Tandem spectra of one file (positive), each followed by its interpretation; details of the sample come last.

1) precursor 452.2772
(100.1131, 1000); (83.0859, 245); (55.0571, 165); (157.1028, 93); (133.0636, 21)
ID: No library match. Ranked ion formulas (unconfirmed): C21H43NO7P+ (77% of fragment height). Fragments with one fitting formula: 100.1131 C6H14N+, 83.0859 C6H11+. Observed at 1.4 min.

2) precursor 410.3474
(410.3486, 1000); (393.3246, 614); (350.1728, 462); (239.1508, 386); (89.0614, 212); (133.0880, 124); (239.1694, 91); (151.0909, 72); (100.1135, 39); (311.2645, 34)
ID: Composition C21H48NO6+; not identified further. A better scan would help confirm this. Observed at 1.4 min.

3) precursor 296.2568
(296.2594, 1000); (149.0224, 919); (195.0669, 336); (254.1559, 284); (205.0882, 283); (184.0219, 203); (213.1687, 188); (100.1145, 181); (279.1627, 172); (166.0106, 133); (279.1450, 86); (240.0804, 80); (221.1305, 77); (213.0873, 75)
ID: Composition C18H34NO2+; not identified further. A better scan would help confirm this. Much of the strong signal is not assigned to this ion. Observed at 1.4 min.

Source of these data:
Sample origin: Homo sapiens
Material: plasma
Treatment: rest
Clinical group: scleroderma with PAH
Method: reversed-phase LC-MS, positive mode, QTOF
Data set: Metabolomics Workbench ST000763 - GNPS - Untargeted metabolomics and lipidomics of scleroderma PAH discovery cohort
